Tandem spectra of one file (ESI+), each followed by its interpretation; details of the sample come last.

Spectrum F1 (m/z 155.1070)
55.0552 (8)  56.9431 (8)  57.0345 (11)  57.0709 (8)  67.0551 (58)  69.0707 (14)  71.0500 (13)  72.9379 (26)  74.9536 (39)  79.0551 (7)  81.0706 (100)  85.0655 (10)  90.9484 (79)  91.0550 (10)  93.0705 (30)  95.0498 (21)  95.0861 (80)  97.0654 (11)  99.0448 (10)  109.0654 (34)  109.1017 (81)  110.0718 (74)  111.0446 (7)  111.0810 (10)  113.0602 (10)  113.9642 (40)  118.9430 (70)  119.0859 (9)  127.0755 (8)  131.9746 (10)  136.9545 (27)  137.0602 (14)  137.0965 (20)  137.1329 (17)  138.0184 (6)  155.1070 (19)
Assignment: Likely formula C9H14O2 ([M+H]+, ion C9H15O2+). Confidence 0.85. RT = 8.1 min.
Peaks: 155.1070 C9H15O2+ precursor; 137.0965 C9H13O+ (loss of H2O); 127.0755 C7H11O2+ (loss of C2H4); 119.0859 C9H11+ (loss of 2 H2O); 113.0602 C6H9O2+ (loss of C3H6); 111.0810 C7H11O+ (loss of C2H4O); 111.0446 C6H7O2+ (loss of C3H8); 109.1017 C8H13+ (loss of CH2O2); 109.0654 C7H9O+ (loss of C2H6O); 99.0448 C5H7O2+ (loss of C4H8); 97.0654 C6H9O+ (loss of C3H6O); 95.0861 C7H11+ (loss of C2H4O2); 95.0498 C6H7O+ (loss of C3H8O); 93.0705 C7H9+ (loss of C2H6O2); 91.0550 C7H7+ (loss of C2H8O2); 85.0655 C5H9O+ (loss of C4H6O); 81.0706 C6H9+ (loss of C3H6O2); 79.0551 C6H7+ (loss of C3H8O2); 71.0500 C4H7O+ (loss of C5H8O); 69.0707 C5H9+ (loss of C4H6O2); 67.0551 C5H7+ (loss of C4H8O2); 57.0709 C4H9+ (loss of C5H6O2); 57.0345 C3H5O+ (loss of C6H10O); 55.0552 C4H7+

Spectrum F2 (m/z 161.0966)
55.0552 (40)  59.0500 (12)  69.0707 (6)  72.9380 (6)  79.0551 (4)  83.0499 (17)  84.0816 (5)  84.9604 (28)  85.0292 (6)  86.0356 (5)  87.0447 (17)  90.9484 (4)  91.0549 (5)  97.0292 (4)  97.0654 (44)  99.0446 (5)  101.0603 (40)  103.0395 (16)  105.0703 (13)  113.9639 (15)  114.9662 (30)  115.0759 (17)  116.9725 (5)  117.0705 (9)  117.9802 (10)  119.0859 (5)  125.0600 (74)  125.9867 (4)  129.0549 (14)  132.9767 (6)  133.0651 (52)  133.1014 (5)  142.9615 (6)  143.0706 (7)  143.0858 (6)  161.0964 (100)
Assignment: Best ion formula, uncertain: C11H13O+. RT = 8.1 min

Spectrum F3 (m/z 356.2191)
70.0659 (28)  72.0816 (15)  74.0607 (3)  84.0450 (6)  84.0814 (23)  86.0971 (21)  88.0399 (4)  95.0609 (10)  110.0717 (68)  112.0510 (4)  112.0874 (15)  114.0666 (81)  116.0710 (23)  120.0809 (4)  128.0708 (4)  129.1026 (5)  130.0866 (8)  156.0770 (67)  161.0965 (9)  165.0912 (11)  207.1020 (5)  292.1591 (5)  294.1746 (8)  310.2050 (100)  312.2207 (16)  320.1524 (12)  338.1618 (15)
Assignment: Small ions: 156.0770 C6H10N3O2+, 116.0710 C5H10NO2+, 95.0609 C5H7N2+, 86.0971 C5H12N+, 84.0814 C5H10N+, 84.0450 C4H6NO+, 72.0816 C4H10N+, 70.0659 C4H8N+. Possible markers: 86.0971 (leucine or isoleucine immonium), 84.0814 (lysine or pipecolate immonium), 70.0659 (proline immonium). RT = 8.1 min

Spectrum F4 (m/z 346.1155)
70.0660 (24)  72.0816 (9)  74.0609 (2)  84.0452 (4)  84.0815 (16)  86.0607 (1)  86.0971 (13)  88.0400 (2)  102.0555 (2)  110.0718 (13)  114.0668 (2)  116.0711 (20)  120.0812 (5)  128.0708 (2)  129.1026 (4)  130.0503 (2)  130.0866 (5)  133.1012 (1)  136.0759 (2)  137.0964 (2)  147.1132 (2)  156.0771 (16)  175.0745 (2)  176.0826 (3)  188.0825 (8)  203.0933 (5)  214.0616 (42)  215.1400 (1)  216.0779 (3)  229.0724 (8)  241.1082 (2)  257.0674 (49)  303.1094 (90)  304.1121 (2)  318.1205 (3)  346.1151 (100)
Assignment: Formula candidates: C15H16N5O5+, score 0.50. Precursor loses HNCO to 303.1094. Small ions: 156.0771 C6H10N3O2+, 120.0812 C8H10N+, 116.0711 C5H10NO2+, 86.0971 C5H12N+, 84.0815 C5H10N+, 72.0816 C4H10N+, 70.0660 C4H8N+. Possible markers: 84.0815 (lysine or pipecolate immonium), 70.0660 (proline immonium). RT = 8.1 min

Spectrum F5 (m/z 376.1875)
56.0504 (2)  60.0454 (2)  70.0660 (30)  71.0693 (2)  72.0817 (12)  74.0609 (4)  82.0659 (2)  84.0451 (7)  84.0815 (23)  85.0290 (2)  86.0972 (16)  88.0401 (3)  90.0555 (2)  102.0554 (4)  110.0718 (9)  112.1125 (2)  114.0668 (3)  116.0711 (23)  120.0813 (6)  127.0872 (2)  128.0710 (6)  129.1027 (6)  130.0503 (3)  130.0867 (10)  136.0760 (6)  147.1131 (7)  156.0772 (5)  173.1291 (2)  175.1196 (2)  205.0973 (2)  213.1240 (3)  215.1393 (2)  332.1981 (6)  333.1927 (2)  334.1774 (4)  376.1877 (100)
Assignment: Likely formula C19H25N3O5 ([M+H]+, ion C19H26N3O5+). This scan alone may not settle the call. Confidence 0.70. RT = 8.1 min.
Peaks: 376.1877 C19H26N3O5+ precursor; 334.1774 C17H24N3O4+ (loss of C2H2O); 332.1981 C18H26N3O3+ (loss of CO2); 215.1393 C10H19N2O3+; 213.1240 C10H17N2O3+; 205.0973 C11H13N2O2+; 173.1291 C8H17N2O2+; 156.0772 C6H10N3O2+; 147.1131 C6H15N2O2+; 136.0760 C8H10NO+; 130.0867 C6H12NO2+; 130.0503 C5H8NO3+; 129.1027 C6H13N2O+; 128.0710 C6H10NO2+; 127.0872 C6H11N2O+; 120.0813 C8H10N+; 116.0711 C5H10NO2+; 114.0668 C4H8N3O+; 112.1125 C7H14N+; 110.0718 C5H8N3+; 102.0554 C4H8NO2+; 90.0555 C3H8NO2+; 88.0401 C3H6NO2+; 86.0972 C5H12N+; 85.0290 C4H5O2+; 84.0815 C5H10N+; 84.0451 C4H6NO+; 82.0659 C5H8N+; 74.0609 C3H8NO+; 72.0817 C4H10N+; 70.0660 C4H8N+; 60.0454 C2H6NO+; 56.0504 C3H6N+

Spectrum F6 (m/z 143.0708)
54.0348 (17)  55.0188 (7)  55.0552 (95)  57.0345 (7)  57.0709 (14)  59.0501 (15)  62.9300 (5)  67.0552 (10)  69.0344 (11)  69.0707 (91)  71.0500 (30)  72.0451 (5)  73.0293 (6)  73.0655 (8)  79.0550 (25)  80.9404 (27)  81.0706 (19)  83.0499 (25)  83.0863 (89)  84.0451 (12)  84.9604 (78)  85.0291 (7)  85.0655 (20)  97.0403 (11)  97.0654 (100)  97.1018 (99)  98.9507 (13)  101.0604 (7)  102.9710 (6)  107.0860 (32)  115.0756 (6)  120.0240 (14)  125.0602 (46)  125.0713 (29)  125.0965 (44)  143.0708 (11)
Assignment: Likely formula C7H10O3 ([M+H]+, ion C7H11O3+). Confidence 0.76. RT = 8.1 min.
Peaks: 143.0708 C7H11O3+ precursor; 125.0602 C7H9O2+ (loss of H2O); 115.0756 C6H11O2+ (loss of CO); 101.0604 C5H9O2+ (loss of C2H2O); 97.0654 C6H9O+ (loss of CH2O2); 85.0655 C5H9O+ (loss of C2H2O2); 85.0291 C4H5O2+ (loss of C3H6O); 83.0499 C5H7O+ (loss of C2H4O2); 81.0706 C6H9+ (loss of CH2O3); 79.0550 C6H7+ (loss of CH2O2 + H2O); 73.0655 C4H9O+ (loss of C3H2O2); 73.0293 C3H5O2+ (loss of C4H6O); 71.0500 C4H7O+ (loss of C3H4O2); 69.0707 C5H9+ (loss of C2H2O3); 69.0344 C4H5O+ (loss of C3H6O2); 67.0552 C5H7+ (loss of C2H4O3); 59.0501 C3H7O+ (loss of C4H4O2); 57.0709 C4H9+ (loss of C3H2O3); 57.0345 C3H5O+ (loss of C4H6O2); 55.0552 C4H7+ (loss of C3H4O3); 55.0188 C3H3O+ (loss of C4H8O2)

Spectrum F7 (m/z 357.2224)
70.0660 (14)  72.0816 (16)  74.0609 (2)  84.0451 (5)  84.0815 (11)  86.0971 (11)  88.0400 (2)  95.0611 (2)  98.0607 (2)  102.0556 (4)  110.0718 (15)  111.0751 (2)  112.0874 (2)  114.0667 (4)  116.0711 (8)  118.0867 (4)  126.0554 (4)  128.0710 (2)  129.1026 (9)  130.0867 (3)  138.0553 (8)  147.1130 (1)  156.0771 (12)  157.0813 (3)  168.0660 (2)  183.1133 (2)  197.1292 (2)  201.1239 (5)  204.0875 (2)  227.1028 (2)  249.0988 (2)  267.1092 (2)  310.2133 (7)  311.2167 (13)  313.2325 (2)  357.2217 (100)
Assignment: Precursor loses CO2 to 313.2325, CH2O2 to 311.2167. Small ions: 156.0771 C6H10N3O2+, 147.1130 C6H15N2O2+, 118.0867 C5H12NO2+, 116.0711 C5H10NO2+, 102.0556 C4H8NO2+, 98.0607 C5H8NO+, 95.0611 C5H7N2+, 88.0400 C3H6NO2+, 86.0971 C5H12N+, 84.0815 C5H10N+, 84.0451 C4H6NO+, 74.0609 C3H8NO+, 72.0816 C4H10N+, 70.0660 C4H8N+. Possible markers: 86.0971 (leucine or isoleucine immonium), 84.0815 (lysine or pipecolate immonium), 84.0451 (glutamate or glutamine fragment). RT = 8.1 min

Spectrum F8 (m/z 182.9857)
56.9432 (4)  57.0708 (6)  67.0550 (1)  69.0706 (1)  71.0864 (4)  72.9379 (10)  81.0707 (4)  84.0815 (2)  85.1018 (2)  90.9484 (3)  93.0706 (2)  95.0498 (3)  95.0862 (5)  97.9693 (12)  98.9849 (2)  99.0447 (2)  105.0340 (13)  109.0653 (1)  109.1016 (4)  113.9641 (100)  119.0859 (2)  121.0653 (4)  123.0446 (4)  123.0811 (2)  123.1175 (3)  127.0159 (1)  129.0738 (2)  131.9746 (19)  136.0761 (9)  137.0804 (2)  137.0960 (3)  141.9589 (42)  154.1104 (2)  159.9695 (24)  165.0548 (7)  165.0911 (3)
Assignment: Likely inorganic or metal-containing ion. Confidence 0.80. RT = 8.1 min

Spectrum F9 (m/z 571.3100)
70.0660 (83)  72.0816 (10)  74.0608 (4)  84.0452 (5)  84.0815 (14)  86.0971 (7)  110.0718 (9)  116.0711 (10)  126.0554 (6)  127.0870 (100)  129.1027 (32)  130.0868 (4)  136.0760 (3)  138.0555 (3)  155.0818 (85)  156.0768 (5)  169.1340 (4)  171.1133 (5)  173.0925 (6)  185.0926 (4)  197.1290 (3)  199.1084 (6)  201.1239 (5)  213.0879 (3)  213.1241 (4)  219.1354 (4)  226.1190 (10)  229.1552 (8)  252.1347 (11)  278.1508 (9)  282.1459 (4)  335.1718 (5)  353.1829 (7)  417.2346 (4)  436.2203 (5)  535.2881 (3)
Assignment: Likely formula C25H42N6O9 ([M+H]+, ion C25H43N6O9+). Likely class: Polypeptides. Confidence 0.83. RT = 8.1 min.
Peaks: 436.2203 C20H30N5O6+; 282.1459 C13H20N3O4+; 278.1508 C14H20N3O3+; 252.1347 C12H18N3O3+; 229.1552 C11H21N2O3+; 226.1190 C10H16N3O3+; 201.1239 C9H17N2O3+; 199.1084 C9H15N2O3+; 173.0925 C7H13N2O3+; 171.1133 C8H15N2O2+; 169.1340 C9H17N2O+; 156.0768 C6H10N3O2+; 155.0818 C7H11N2O2+; 129.1027 C6H13N2O+; 127.0870 C6H11N2O+; 126.0554 C6H8NO2+; 116.0711 C5H10NO2+; 110.0718 C5H8N3+; 86.0971 C5H12N+; 84.0815 C5H10N+; 84.0452 C4H6NO+; 72.0816 C4H10N+; 70.0660 C4H8N+
Possible structures for C25H42N6O9 [M+H]+ (probability): 15% CC(C)C(NC(=O)C(NC(=O)C(NC(=O)C1CCCN1C(=O)C1CCCN1C(=O)CN)C(C)O)C(C)O)C(=O)O (in silico); 85% none of these

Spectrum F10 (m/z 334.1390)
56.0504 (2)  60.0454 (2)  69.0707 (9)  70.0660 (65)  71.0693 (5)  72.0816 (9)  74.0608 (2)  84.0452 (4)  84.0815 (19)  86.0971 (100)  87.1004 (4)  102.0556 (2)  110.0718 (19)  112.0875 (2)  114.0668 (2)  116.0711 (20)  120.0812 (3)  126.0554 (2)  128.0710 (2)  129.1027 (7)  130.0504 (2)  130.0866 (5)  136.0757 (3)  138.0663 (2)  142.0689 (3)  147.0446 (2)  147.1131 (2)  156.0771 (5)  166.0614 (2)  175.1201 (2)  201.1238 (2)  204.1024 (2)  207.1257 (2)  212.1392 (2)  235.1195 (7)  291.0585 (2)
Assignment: Small ions: 156.0771 C6H10N3O2+, 116.0711 C5H10NO2+, 86.0971 C5H12N+, 84.0815 C5H10N+, 72.0816 C4H10N+, 70.0660 C4H8N+, 69.0707 C5H9+. Possible markers: 86.0971 (leucine or isoleucine immonium), 84.0815 (lysine or pipecolate immonium), 70.0660 (proline immonium). RT = 8.1 min

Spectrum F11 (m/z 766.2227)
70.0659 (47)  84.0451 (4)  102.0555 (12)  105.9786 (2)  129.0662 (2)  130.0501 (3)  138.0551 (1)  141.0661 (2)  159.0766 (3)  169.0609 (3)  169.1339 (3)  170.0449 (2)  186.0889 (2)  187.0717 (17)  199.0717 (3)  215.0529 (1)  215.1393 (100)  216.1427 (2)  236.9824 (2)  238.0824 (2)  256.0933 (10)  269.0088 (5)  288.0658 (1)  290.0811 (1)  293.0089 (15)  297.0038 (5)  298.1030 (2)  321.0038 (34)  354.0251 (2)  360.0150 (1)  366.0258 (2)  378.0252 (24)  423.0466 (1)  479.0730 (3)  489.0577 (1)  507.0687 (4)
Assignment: Small ions: 102.0555 C4H8NO2+, 70.0659 C4H8N+. Possible markers: 70.0659 (proline immonium). RT = 8.1 min

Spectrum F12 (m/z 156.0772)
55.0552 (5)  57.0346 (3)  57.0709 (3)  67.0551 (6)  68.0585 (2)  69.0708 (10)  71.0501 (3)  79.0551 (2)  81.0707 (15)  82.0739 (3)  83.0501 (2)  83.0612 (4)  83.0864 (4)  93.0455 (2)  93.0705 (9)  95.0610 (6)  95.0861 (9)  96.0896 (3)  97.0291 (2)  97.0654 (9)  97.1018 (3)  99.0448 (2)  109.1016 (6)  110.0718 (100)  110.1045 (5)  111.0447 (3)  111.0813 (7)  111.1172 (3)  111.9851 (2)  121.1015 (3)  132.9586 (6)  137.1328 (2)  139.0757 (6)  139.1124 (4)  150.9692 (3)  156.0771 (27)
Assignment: [M+H]+ of C6H9N3O2; a weak lead is histidine, NC(Cc1c[nH]cn1)C(=O)O or something close to it. Confidence 0.62. RT = 8.1 min.
Peaks: 156.0771 C6H10N3O2+ precursor; 110.0718 C5H8N3+ (loss of CH2O2); 95.0610 C5H7N2+ (loss of CH3NO2); 69.0708 C5H9+ (loss of CHN3O2); 67.0551 C5H7+ (loss of CH3N3O2); 55.0552 C4H7+
Possible structures for C6H9N3O2 [M+H]+ (probability): 24% histidine, NC(Cc1c[nH]cn1)C(=O)O; 76% none of these

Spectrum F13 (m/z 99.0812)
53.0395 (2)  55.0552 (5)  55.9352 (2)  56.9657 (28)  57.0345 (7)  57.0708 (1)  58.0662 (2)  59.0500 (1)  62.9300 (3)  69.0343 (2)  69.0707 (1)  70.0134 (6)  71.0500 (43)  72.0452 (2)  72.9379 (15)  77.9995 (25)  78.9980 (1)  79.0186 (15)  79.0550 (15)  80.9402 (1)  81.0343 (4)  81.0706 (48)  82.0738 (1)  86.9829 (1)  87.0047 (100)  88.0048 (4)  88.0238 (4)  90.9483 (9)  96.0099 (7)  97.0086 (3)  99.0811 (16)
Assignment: Ion formula C6H11O+; adduct and structure open. Much of the strong signal is not assigned to this ion. RT = 8.1 min

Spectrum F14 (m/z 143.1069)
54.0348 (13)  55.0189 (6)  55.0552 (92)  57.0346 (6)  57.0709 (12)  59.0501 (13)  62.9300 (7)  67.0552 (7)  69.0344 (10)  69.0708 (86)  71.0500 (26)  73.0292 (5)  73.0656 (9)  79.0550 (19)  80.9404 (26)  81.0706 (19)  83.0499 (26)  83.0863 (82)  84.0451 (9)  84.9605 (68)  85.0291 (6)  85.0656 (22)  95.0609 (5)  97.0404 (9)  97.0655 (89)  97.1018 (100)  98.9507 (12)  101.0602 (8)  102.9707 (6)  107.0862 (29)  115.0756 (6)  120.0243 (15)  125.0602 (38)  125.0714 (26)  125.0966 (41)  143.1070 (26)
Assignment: Likely formula C8H14O2 ([M+H]+, ion C8H15O2+). Confidence 0.84. RT = 8.2 min.
Peaks: 143.1070 C8H15O2+ precursor; 125.0966 C8H13O+ (loss of H2O); 115.0756 C6H11O2+ (loss of C2H4); 107.0862 C8H11+ (loss of 2 H2O); 101.0602 C5H9O2+ (loss of C3H6); 97.1018 C7H13+ (loss of CH2O2); 97.0655 C6H9O+ (loss of C2H6O); 85.0656 C5H9O+ (loss of C3H6O); 85.0291 C4H5O2+ (loss of C4H10); 83.0863 C6H11+ (loss of C2H4O2); 83.0499 C5H7O+ (loss of C3H8O); 81.0706 C6H9+ (loss of C2H6O2); 79.0550 C6H7+ (loss of C2H8O2); 73.0656 C4H9O+ (loss of C4H6O); 73.0292 C3H5O2+ (loss of C5H10); 71.0500 C4H7O+ (loss of C4H8O); 69.0708 C5H9+ (loss of C3H6O2); 69.0344 C4H5O+ (loss of C4H10O); 67.0552 C5H7+ (loss of C3H8O2); 59.0501 C3H7O+ (loss of C5H8O); 57.0709 C4H9+ (loss of C4H6O2); 57.0346 C3H5O+ (loss of C5H10O); 55.0552 C4H7+ (loss of C4H8O2); 55.0189 C3H3O+ (loss of C5H12O)

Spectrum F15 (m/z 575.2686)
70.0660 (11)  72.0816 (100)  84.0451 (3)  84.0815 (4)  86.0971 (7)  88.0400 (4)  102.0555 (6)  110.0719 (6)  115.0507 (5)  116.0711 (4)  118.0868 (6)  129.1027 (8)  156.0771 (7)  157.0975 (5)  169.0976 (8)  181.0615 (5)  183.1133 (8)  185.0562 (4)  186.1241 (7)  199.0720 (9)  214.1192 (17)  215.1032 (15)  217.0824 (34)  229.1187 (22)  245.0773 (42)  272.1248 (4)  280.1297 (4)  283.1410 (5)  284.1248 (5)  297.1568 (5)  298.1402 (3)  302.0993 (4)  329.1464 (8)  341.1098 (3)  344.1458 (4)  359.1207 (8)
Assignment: Best ion formula, uncertain: C23H39N6O11+. Confidence 0.63. RT = 8.1 min.
Peaks: 359.1207 C13H19N4O8+; 344.1458 C14H22N3O7+; 284.1248 C12H18N3O5+; 245.0773 C9H13N2O6+; 229.1187 C10H17N2O4+; 217.0824 C8H13N2O5+; 215.1032 C9H15N2O4+; 214.1192 C9H16N3O3+; 199.0720 C8H11N2O4+; 186.1241 C8H16N3O2+; 183.1133 C9H15N2O2+; 181.0615 C8H9N2O3+; 169.0976 C8H13N2O2+; 157.0975 C7H13N2O2+; 156.0771 C6H10N3O2+; 129.1027 C6H13N2O+; 118.0868 C5H12NO2+; 115.0507 C4H7N2O2+; 110.0719 C5H8N3+; 102.0555 C4H8NO2+; 88.0400 C3H6NO2+; 86.0971 C5H12N+; 72.0816 C4H10N+; 70.0660 C4H8N+

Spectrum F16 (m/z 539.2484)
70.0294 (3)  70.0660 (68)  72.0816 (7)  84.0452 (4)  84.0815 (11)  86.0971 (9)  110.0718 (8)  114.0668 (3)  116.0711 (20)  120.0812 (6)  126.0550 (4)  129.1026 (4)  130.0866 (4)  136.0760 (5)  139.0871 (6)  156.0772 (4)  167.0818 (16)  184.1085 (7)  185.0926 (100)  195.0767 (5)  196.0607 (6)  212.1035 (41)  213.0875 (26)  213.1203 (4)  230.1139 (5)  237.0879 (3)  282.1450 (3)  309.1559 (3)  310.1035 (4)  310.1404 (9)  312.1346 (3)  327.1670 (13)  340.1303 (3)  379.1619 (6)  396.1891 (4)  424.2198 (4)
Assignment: Small ions: 120.0812 C8H10N+, 116.0711 C5H10NO2+, 86.0971 C5H12N+, 84.0815 C5H10N+, 72.0816 C4H10N+, 70.0660 C4H8N+. Possible markers: 70.0660 (proline immonium). RT = 8.1 min

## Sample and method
Source: Mus musculus
Acquired on: Q-Exactive
Study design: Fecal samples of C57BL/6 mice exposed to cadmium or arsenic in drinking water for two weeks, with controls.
Sample: time: 2 weeks exposure; material: feces; medium: drinking water; method: nanoLC Q-Exactive positive DDA; strain: C57BL/6
Data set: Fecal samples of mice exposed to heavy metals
